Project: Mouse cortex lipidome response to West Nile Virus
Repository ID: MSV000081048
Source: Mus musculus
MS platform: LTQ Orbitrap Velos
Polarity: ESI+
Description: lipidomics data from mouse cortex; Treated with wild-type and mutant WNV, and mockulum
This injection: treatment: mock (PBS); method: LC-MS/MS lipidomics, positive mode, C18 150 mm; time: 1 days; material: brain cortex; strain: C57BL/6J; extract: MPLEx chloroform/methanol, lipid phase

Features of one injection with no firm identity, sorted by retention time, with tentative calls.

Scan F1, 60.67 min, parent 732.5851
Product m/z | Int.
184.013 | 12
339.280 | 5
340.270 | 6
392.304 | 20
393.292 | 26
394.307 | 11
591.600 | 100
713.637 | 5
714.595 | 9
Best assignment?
C41H83NO7P+; most likely C41H82NO7P as [M+H]+. No structure assigned. This scan alone may not settle the call. (p = 0.75)

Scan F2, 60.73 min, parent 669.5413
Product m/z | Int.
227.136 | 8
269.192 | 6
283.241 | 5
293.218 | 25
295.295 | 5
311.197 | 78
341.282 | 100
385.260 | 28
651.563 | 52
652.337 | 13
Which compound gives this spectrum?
The ion is C43H73O5+. This scan alone may not settle the call. Some main peaks are unassigned, so the spectrum may be mixed.

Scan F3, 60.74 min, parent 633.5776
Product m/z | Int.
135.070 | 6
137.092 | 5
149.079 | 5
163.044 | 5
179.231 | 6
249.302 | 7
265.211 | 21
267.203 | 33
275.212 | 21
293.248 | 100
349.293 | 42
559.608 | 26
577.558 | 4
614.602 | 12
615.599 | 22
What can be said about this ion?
Tentative composition C41H77O4+. This scan alone may not settle the call.

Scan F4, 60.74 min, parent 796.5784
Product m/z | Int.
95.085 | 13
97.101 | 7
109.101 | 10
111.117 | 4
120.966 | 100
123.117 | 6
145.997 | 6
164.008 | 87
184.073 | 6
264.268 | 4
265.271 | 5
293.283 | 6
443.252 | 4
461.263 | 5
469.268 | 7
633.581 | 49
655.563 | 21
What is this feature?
Losses from the precursor: C2H8NO4P to 655.563. Tentative composition C43H84NNaO8P+. Likely class: Glycerophospholipids. (p = 0.71)

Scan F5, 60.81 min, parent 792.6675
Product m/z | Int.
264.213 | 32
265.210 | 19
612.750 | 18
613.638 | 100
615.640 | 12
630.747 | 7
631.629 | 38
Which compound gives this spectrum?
The ion is C48H90NO7+. This scan alone may not settle the call.

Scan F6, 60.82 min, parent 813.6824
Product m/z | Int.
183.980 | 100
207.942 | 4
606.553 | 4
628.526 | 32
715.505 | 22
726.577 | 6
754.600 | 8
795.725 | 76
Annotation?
C47H94N2O6P+; most likely C47H93N2O6P as [M+H]+. No structure assigned. Likely class: Sphingolipids. This scan alone may not settle the call. (p = 0.78)

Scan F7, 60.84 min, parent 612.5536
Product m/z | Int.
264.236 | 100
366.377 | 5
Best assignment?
Tentative composition C37H74NO5+. Some main peaks are unassigned, so the spectrum may be mixed.

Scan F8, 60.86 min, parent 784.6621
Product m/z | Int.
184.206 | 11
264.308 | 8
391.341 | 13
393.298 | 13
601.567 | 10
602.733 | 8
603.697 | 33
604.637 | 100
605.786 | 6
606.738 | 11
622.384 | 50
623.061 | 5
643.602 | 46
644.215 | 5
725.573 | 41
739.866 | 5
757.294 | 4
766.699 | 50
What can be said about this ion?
A weak lead: HexCer 40:0;O3, C46H91NO9, [M+H-H2O]+.

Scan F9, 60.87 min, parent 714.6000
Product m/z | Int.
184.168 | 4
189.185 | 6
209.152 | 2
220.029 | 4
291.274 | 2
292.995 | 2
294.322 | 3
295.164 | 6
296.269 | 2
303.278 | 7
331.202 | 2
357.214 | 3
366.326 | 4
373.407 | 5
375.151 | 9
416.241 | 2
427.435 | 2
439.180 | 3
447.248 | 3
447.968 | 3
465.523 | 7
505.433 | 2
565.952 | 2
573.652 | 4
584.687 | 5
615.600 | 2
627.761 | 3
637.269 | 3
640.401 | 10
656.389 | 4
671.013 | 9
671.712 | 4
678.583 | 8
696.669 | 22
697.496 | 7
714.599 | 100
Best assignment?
Losses from the precursor: 2 H2O to 678.583. Tentative composition C45H80NO5+. This scan alone may not settle the call.

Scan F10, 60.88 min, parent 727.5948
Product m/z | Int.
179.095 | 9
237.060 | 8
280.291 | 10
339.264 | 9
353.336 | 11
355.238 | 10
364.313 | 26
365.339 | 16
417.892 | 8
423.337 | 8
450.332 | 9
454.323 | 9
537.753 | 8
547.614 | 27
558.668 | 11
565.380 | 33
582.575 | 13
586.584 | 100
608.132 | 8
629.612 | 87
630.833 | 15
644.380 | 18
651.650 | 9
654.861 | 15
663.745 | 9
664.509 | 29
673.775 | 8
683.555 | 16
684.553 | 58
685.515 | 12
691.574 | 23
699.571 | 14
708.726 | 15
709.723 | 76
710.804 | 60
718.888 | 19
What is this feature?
Losses from the precursor: 2 H2O to 691.574. Tentative composition C45H79N2O5+. This ion alone may not settle the call.

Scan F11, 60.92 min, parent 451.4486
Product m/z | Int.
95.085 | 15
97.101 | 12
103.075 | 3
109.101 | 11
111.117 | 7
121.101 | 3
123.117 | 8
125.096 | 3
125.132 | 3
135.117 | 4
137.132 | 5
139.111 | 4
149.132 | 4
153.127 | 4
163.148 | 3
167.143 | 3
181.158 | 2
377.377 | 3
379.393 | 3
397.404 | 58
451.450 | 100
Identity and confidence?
Small ions: 123.117 C9H15+, 111.117 C8H15+, 109.101 C8H13+, 97.101 C7H13+, 95.085 C7H11+. Candidate ion formulas, none certain: C30H59O2+ (score 0.88, explains 100%).

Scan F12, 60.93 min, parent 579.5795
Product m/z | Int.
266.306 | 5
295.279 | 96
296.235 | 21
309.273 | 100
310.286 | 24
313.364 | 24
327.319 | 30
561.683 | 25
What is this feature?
The ion is C37H75N2O2+. This scan alone may not settle the call. Some main peaks are unassigned, so the spectrum may be mixed.

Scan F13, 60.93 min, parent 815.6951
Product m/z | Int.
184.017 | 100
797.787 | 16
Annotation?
Tentative composition C47H96N2O6P+. This scan alone may not settle the call.

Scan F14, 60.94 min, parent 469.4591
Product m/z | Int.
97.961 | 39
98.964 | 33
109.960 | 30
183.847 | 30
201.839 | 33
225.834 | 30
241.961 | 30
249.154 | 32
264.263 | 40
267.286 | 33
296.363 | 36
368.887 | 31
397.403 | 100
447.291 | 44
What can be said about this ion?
Tentative composition C30H61O3+.

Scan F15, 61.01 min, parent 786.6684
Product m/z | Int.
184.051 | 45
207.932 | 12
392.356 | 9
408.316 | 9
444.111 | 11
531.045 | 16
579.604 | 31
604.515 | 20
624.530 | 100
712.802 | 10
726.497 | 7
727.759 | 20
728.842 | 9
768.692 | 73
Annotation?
Probably HexCer 40:1;O2, C46H89NO8, as [M+H]+. What was isolated is the M+2 isotope of that ion. (p = 0.82)

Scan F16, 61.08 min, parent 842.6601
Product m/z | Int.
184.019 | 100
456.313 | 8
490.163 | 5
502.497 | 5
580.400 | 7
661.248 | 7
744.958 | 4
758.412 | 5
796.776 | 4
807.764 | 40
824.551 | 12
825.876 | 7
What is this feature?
Tentative composition C48H93NO8P+. This scan alone may not settle the call.
